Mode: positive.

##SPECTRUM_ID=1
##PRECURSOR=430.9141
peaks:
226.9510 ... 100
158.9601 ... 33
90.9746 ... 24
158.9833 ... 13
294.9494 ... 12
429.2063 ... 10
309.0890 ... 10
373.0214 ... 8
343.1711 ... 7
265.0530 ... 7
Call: Likely inorganic or metal-containing ion. Estimated probability 0.80. Eluted at 14.6 min.

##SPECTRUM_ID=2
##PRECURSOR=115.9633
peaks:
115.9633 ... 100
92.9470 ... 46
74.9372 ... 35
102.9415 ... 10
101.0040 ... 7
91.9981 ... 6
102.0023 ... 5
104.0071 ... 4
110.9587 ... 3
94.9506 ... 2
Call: Likely inorganic or metal-containing ion. A better scan would help confirm this. Estimated probability 0.78. Eluted at 14.6 min.

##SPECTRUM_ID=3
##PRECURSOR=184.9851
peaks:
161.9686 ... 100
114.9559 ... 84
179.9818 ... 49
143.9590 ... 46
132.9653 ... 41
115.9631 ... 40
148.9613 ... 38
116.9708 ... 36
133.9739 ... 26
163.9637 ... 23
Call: Likely inorganic or metal-containing ion. Estimated probability 0.80. Eluted at 14.7 min.

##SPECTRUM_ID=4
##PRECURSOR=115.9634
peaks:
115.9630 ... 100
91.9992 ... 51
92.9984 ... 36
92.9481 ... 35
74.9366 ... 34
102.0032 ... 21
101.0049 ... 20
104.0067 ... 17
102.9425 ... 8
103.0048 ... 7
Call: Likely inorganic or metal-containing ion. A better scan would help confirm this. Estimated probability 0.76. Eluted at 14.7 min.

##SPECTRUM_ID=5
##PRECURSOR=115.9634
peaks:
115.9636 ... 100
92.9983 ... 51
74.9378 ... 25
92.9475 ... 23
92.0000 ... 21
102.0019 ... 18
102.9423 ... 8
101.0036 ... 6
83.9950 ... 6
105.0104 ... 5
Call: Likely inorganic or metal-containing ion. A better scan would help confirm this. Estimated probability 0.78. Eluted at 14.7 min.

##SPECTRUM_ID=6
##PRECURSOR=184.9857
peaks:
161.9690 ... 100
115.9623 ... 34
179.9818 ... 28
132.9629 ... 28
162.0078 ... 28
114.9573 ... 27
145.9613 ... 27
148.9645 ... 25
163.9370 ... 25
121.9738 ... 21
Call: Likely inorganic or metal-containing ion. A better scan would help confirm this. Estimated probability 0.78. Eluted at 14.7 min.

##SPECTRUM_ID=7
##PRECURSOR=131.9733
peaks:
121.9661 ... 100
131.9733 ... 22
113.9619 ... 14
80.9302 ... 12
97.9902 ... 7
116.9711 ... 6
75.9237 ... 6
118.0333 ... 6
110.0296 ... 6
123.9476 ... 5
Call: Probably not a sample metabolite as such: iron adduct ion, FeC2H6NO2+. Estimated probability 0.97. Eluted at 14.7 min.

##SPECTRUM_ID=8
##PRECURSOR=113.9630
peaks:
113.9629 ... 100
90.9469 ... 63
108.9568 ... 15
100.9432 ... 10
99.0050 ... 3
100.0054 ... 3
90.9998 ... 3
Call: Likely inorganic or metal-containing ion. Estimated probability 0.80. Eluted at 14.7 min.

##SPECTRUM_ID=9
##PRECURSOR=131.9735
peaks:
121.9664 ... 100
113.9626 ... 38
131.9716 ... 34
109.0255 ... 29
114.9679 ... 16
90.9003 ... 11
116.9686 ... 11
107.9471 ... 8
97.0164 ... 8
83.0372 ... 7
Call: Probably not a sample metabolite as such: iron adduct ion, FeC2H6NO2+. Estimated probability 0.97. Eluted at 14.7 min.

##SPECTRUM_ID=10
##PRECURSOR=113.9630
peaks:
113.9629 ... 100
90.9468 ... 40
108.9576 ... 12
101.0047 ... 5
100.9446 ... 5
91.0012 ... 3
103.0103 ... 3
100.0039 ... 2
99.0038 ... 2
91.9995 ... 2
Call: Likely inorganic or metal-containing ion. Estimated probability 0.80. Eluted at 14.8 min.

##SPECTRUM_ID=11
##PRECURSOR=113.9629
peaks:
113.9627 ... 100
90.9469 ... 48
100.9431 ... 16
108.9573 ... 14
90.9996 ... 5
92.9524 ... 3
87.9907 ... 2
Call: Likely inorganic or metal-containing ion. Estimated probability 0.80. Eluted at 14.8 min.

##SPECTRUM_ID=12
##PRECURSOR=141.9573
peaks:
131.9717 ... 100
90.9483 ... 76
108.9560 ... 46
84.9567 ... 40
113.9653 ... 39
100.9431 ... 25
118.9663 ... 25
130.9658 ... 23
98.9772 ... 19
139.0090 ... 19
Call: Likely inorganic or metal-containing ion. Estimated probability 0.80. Eluted at 14.8 min.

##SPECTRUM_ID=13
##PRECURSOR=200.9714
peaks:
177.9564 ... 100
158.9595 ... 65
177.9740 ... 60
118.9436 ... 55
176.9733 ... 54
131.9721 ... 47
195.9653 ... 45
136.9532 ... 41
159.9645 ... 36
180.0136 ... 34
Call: Tentative composition C9H3ClNaO2+. A better scan would help confirm this. Much of the strong signal is not assigned to this ion. Eluted at 14.8 min.

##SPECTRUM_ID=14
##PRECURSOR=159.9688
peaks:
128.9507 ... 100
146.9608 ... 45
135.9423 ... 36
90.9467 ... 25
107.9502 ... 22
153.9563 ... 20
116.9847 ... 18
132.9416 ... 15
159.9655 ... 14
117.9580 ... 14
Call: Likely inorganic or metal-containing ion. A better scan would help confirm this. Estimated probability 0.78. Eluted at 14.8 min.

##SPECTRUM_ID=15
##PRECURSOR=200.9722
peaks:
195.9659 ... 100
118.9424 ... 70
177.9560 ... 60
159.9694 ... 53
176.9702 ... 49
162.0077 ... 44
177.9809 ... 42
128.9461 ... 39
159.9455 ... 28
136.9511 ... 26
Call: Likely inorganic or metal-containing ion. Estimated probability 0.80. Eluted at 14.8 min.

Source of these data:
Source: Citrus medica
Acquired on: maXis 4G
Material: leaf
Extract: ethanol
Strain: Citron
Project: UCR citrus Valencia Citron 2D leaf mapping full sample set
